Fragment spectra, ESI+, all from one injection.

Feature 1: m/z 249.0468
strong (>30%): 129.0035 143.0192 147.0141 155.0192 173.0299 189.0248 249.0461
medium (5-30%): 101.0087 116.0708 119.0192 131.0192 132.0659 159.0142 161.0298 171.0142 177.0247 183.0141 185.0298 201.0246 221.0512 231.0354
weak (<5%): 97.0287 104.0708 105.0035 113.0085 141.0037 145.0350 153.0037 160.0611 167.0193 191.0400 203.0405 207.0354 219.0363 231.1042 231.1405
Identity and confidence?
Precursor loses C2H4O2 to 189.0248. Formula: undetermined. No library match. RT = 0.4 min

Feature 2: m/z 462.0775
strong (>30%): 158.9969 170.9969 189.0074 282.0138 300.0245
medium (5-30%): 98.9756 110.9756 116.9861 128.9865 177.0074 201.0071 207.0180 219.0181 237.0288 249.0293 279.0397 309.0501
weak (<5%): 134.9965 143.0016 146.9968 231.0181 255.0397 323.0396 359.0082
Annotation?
Precursor loses C6H10O5 to 300.0245, C6H12O6 to 282.0138. Formula: undetermined. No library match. RT = 0.4 min

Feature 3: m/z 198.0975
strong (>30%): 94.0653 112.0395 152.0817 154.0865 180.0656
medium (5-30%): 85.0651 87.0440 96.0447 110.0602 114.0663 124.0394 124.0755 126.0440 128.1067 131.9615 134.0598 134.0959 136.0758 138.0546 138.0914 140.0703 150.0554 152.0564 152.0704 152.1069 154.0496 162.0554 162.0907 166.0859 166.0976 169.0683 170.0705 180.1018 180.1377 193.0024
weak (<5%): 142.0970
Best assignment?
Ion formula probably C6H16NO6+. A better scan would help confirm this. RT = 0.4 min

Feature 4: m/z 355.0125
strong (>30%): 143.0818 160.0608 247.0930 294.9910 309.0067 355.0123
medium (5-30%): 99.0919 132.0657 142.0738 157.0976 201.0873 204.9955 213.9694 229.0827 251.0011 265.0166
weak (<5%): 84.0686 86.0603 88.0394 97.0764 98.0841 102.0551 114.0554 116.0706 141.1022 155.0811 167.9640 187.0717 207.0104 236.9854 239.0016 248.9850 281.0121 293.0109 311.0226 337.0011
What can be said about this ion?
Precursor loses CH2O2 to 309.0067, C2H4O2 to 294.9910. By mass alone: 143.0818 C6H11N2O2+, 132.0657 C5H10NO3+, 116.0706 C5H10NO2+, 114.0554 C5H8NO2+, 102.0551 C4H8NO2+, 99.0919 C5H11N2+, 97.0764 C5H9N2+. Tentative formulas, best first: C9H17ClKN2O6S+ (100% of fragment height). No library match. RT = 0.4 min

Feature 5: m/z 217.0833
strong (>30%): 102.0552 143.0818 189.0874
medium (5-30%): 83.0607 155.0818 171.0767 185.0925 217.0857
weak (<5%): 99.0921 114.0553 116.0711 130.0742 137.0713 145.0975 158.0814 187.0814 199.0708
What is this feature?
Precursor loses CO to 189.0874, CH2O2 to 171.0767, C2H2O3 to 143.0818. By mass alone: 171.0767 C7H11N2O3+, 155.0818 C7H11N2O2+, 143.0818 C6H11N2O2+, 102.0552 C4H8NO2+, 83.0607 C4H7N2+. Formula: undetermined. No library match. RT = 0.4 min

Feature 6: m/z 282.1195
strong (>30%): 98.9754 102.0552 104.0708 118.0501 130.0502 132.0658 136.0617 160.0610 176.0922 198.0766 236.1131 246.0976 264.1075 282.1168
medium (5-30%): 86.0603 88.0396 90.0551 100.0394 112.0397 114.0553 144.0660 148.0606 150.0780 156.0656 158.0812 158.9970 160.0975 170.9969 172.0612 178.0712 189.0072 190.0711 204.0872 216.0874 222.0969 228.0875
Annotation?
Precursor loses 2 H2O to 246.0976, CH2O2 to 236.1131, C6H10O4 to 136.0617, C6H12O6 to 102.0552. By mass alone: 160.0975 C7H14NO3+, 160.0610 C6H10NO4+, 158.0812 C7H12NO3+, 144.0660 C6H10NO3+, 132.0658 C5H10NO3+, 130.0502 C5H8NO3+, 118.0501 C4H8NO3+, 114.0553 C5H8NO2+, 104.0708 C4H10NO2+, 102.0552 C4H8NO2+, 100.0394 C4H6NO2+, 90.0551 C3H8NO2+, 88.0396 C3H6NO2+, 86.0603 C4H8NO+. Formula: undetermined. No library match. RT = 0.4 min

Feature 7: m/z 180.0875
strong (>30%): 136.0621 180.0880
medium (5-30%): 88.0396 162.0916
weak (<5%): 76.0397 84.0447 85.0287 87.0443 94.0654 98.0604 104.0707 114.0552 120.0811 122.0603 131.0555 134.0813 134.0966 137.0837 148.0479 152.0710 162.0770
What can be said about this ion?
Ion formula probably C7H10N5O+. RT = 0.4 min.
Peak assignments: m/z 136.0621 C5H6N5+ (C2H4O lost); m/z 162.0770 C7H8N5+ (H2O lost); m/z 180.0880 C7H10N5O+ (precursor)
Candidates for C7H9N5O [M+H]+, with the chance of each: 0.29 2-(6-aminopurin-9-yl)ethanol, Nc1ncnc2c1ncn2CCO; 0.11 2-(6-imino-7H-purin-1-yl)ethanol, N=c1c2[nH]cnc2ncn1CCO; 0.60 other

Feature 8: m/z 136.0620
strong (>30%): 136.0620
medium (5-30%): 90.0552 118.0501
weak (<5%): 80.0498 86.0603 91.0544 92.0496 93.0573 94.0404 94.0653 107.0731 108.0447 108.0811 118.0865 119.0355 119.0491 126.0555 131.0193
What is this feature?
Ion formula C5H6N5+; adduct and structure open. RT = 0.4 min

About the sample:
Species named by the depositors: Homo sapiens
Instrument: Q Exactive
Sample: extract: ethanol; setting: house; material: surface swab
Project: Homechem LCMS data
